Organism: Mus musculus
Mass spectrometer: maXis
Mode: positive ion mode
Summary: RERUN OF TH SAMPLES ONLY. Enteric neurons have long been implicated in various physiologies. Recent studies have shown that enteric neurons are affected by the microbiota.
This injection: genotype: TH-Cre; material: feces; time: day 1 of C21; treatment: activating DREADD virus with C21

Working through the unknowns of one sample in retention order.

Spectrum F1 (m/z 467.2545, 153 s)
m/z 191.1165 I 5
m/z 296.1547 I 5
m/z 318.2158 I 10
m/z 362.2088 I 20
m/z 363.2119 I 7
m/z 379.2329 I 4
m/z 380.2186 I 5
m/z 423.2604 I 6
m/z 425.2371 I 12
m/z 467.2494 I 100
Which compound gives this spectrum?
Likely formula C22H34N4O7 ([M+H]+, ion C22H35N4O7+). Likely class: Carboxylic acids and derivatives. A better scan would help confirm this.
Peak formulas, by exact mass: 191.1165 C11H15N2O+; 296.1547 C14H22N3O4+; 318.2158 C18H28N3O2+; 362.2088 C17H32NO7+; 379.2329 C19H31N4O4+ (C3H4O3 lost); 425.2371 C20H33N4O6+ (C2H2O lost); 467.2494 C22H35N4O7+ (precursor)
Candidates for C22H34N4O7 [M+H]+, with the chance of each: CC(=O)NC(CCCCN=c1ccn(CCCCC(NC(C)=O)C(=O)O)c(C)c1O)C(=O)O: 0.22; none of these: 0.78

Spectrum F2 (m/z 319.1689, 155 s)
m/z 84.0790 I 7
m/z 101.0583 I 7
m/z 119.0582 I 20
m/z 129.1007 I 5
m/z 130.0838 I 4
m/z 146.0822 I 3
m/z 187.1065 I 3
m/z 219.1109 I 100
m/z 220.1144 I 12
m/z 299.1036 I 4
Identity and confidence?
Best ion formula, uncertain: C17H23N2O4+. A better scan would help confirm this.
Peak formulas, by exact mass: 84.0790 C5H10N+; 101.0583 C5H9O2+; 119.0582 C7H7N2+; 129.1007 C6H13N2O+; 130.0838 C6H12NO2+; 219.1109 C12H15N2O2+

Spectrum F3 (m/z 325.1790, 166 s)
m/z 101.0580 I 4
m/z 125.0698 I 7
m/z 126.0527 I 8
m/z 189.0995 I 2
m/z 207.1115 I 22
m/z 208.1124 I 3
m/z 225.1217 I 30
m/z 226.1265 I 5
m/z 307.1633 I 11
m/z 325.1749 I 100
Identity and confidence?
Likely formula C16H24N2O5 ([M+H]+, ion C16H25N2O5+). A better scan would help confirm this.
Peak formulas, by exact mass: 101.0580 C5H9O2+; 125.0698 C6H9N2O+; 126.0527 C6H8NO2+; 189.0995 C11H13N2O+; 207.1115 C11H15N2O2+; 225.1217 C11H17N2O3+; 307.1633 C16H23N2O4+ (H2O lost); 325.1749 C16H25N2O5+ (precursor)

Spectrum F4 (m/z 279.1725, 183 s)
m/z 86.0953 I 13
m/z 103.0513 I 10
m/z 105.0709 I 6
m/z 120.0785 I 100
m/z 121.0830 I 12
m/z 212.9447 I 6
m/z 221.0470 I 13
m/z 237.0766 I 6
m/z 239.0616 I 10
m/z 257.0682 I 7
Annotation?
[M+H]+ of C15H22N2O3; a weak lead is 2-[[(2S)-2-amino-3-phenylpropanoyl]amino]hexanoic acid, CCCCC(NC(=O)C(N)Cc1ccccc1)C(=O)O or something close to it. A better scan would help confirm this.
Peak formulas, by exact mass: 86.0953 C5H12N+; 103.0513 C8H7+; 120.0785 C8H10N+

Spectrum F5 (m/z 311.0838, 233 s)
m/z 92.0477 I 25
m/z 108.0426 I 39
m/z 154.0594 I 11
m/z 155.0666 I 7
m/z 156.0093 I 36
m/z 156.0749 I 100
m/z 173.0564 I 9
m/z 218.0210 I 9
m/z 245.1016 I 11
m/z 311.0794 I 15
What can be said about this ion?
Likely Sulfadimethoxine, COc1cc(NS(=O)(=O)c2ccc(N)cc2)nc(OC)n1 (C12H14N4O4S, [M+H]+). Likely class: Benzene and substituted derivatives.
Peak formulas, by exact mass: 92.0477 C6H6N+ from *c1ccc(N)cc1; 108.0426 C6H6NO+; 154.0594 C6H8N3O2+ from *Nc1cc(OC)nc(OC)n1; 156.0093 C6H6NO2S+ from *S(=O)(=O)c1ccc(N)cc1; 156.0749 C6H10N3O2+ from *Nc1cc(OC)nc(OC)n1; 218.0210 C6H8N3O4S+ from *S(=O)(=O)Nc1cc(OC)nc(OC)n1; 245.1016 C12H13N4O2+ (H2O2S lost); 311.0794 C12H15N4O4S+ (precursor)
Candidates for C12H14N4O4S [M+H]+, with the chance of each: Sulfadimethoxine, COc1cc(NS(=O)(=O)c2ccc(N)cc2)nc(OC)n1: 0.79; sulphamoprine, COc1cc(OC)nc(NS(=O)(=O)c2ccc(N)cc2)n1: 0.09; Sulfadoxine, COc1ncnc(NS(=O)(=O)c2ccc(N)cc2)c1OC: 0.05; none of these: 0.07

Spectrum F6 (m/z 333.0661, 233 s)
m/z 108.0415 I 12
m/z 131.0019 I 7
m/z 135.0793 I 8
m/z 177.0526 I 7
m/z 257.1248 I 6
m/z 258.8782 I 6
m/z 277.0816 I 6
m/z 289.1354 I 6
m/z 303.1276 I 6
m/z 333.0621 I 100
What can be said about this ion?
Best ion formula, uncertain: C12H14N4NaO4S+. Another ion of the same compound would help confirm this.

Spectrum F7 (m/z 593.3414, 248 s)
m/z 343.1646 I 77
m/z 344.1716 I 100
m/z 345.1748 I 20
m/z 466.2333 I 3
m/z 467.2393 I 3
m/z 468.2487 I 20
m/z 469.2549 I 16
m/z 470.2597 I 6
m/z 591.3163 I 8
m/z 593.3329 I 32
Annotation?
Likely formula C33H44N4O6 ([M+H]+, ion C33H45N4O6+). Likely class: Tetrapyrroles and derivatives.
Peak formulas, by exact mass: 344.1716 C22H22N3O+; 469.2549 C28H37O6+; 593.3329 C33H45N4O6+ (precursor)
Candidates for C33H44N4O6 [M+H]+, with the chance of each: CCC1=C(C)C(=O)NC1CC1=NC(=Cc2[nH]c(CC3NC(=O)C(CC)C3C)c(C)c2CCC(=O)O)C(CCC(=O)O)=C1C (in silico): 0.12; CCC=C(C)C(Cc1[nH]c(C=C2N=C(CC3NC(=O)C(C)=C3CC)C(C)=C2CCC(=O)O)c(CCC(=O)O)c1C)NC=O: 0.04; none of these: 0.84

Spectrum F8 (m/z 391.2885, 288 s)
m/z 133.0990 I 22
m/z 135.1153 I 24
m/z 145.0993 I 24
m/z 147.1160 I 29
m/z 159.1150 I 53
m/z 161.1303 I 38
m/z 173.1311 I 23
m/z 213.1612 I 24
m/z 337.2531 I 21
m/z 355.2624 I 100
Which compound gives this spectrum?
Likely formula C24H38O4 ([M+H]+, ion C24H39O4+). Likely class: Steroids and steroid derivatives.
Peak formulas, by exact mass: 133.0990 C10H13+; 135.1153 C10H15+; 145.0993 C11H13+; 147.1160 C11H15+; 159.1150 C12H15+; 161.1303 C12H17+; 173.1311 C13H17+; 213.1612 C16H21+; 355.2624 C24H35O2+ (2 H2O lost)
Candidates, with the chance of each: CC(CCC(=O)O)C1CCC2C3CC(=O)C4CC(O)CCC4(C)C3CCC12C as [M+H]+: 0.16; 3beta,7beta-Dihydroxychol-5-en-24-oic Acid, CC(CCC(=O)O)C1CCC2C3C(O)C=C4CC(O)CCC4(C)C3CCC12C as [M+H]+: 0.06; Muricholic acid, CC(CCC(=O)O)C1CCC2C3C(O)C(O)C4CC(O)CCC4(C)C3CCC12C as [M+H-H2O]+: 0.04; 12alpha-hydroxy-3-oxo-5beta-cholan-24-oate, CC(CCC(=O)O)C1CCC2C3CCC4CC(=O)CCC4(C)C3CC(O)C12C as [M+H]+: 0.04; none of these: 0.70

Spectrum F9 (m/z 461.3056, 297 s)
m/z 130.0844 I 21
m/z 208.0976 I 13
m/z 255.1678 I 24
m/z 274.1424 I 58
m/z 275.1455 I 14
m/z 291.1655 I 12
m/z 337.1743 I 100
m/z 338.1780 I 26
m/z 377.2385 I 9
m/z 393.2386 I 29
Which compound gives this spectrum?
Likely formula C26H40N2O5 ([M+H]+, ion C26H41N2O5+).
Peak formulas, by exact mass: 130.0844 C6H12NO2+; 255.1678 C13H23N2O3+; 274.1424 C16H20NO3+; 291.1655 C16H23N2O3+; 337.1743 C17H25N2O5+

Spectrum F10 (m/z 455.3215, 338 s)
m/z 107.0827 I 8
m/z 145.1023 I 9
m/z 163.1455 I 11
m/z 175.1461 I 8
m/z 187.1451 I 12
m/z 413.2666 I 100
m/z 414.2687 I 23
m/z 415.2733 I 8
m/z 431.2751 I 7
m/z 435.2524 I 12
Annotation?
Best ion formula, uncertain: C29H43O4+. A better scan would help confirm this.
Peak formulas, by exact mass: 107.0827 C8H11+; 163.1455 C12H19+; 175.1461 C13H19+; 187.1451 C14H19+; 413.2666 C26H37O4+ (C3H6 lost)

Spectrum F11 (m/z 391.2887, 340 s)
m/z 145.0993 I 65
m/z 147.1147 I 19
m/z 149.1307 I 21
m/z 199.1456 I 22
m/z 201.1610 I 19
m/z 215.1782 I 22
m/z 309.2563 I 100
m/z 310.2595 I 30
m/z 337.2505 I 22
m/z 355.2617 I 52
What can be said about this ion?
[M+H]+ of C24H38O4; best candidate, uncertain: 12-Ketolithocholic acid, CC(CCC(=O)O)C1CCC2C3CCC4CC(O)CCC4(C)C3CC(=O)C12C.
Peak formulas, by exact mass: 145.0993 C11H13+; 147.1147 C11H15+; 149.1307 C11H17+; 199.1456 C15H19+; 201.1610 C15H21+; 215.1782 C16H23+; 309.2563 C23H33+ (CH6O4 lost); 337.2505 C24H33O+ (3 H2O lost); 355.2617 C24H35O2+ (2 H2O lost)
Candidates for C24H38O4 [M+H]+, with the chance of each: 12-Ketolithocholic acid, CC(CCC(=O)O)C1CCC2C3CCC4CC(O)CCC4(C)C3CC(=O)C12C: 0.57; CC(CCC(=O)O)C1CCC2C3CCC4CCCCC4(C)C3C(=O)C(O)C12C: 0.07; 3beta-Hydroxy-11-oxo-5beta-cholan-24-oic Acid, CC(CCC(=O)O)C1CCC2C3CCC4CC(O)CCC4(C)C3C(=O)CC12C: 0.04; 3a,7k-chenodeoxy-cholic-acid, CC(CCC(=O)O)C1CCC2C3C(=O)CC4CC(O)CCC4(C)C3CCC12C: 0.04; 7beta-Hydroxy-12-oxo-5beta-cholan-24-oic Acid, CC(CCC(=O)O)C1CCC2C3C(O)CC4CCCCC4(C)C3CC(=O)C12C: 0.04; none of these: 0.24

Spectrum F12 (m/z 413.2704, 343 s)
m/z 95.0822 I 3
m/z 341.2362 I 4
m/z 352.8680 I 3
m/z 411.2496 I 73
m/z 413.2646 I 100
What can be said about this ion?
Best ion formula, uncertain: C24H38NaO4+. A better scan would help confirm this.

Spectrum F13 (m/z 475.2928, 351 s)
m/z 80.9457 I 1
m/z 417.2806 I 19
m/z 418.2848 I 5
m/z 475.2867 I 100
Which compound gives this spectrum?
[M+Na]+ of C22H44O9; best candidate, uncertain: CCCCCCCCOCCOCCOCCOCCOCCOCCOCC(=O)O. A better scan would help confirm this.
Candidates for C22H44O9 [M+Na]+, with the chance of each: CCCCCCCCOCCOCCOCCOCCOCCOCCOCC(=O)O: 0.56; none of these: 0.44

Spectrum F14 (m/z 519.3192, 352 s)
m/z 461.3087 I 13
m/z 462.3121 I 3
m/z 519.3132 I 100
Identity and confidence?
[M+Na]+ of C24H48O10; best candidate, uncertain: CCCCCCCCOCCOCCOCCOCCOCCOCCOCCOCC(=O)O. Likely class: Carboxylic acids and derivatives.
Peak formulas, by exact mass: 461.3087 C24H45O8+ (H3NaO2 lost); 519.3132 C24H48NaO10+ (precursor)
Candidates for C24H48O10 [M+Na]+, with the chance of each: CCCCCCCCOCCOCCOCCOCCOCCOCCOCCOCC(=O)O: 0.60; none of these: 0.40

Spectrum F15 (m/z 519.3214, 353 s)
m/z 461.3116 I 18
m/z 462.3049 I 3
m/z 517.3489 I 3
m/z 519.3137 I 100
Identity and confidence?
Likely formula C24H48O10 ([M+Na]+, ion C24H48NaO10+).
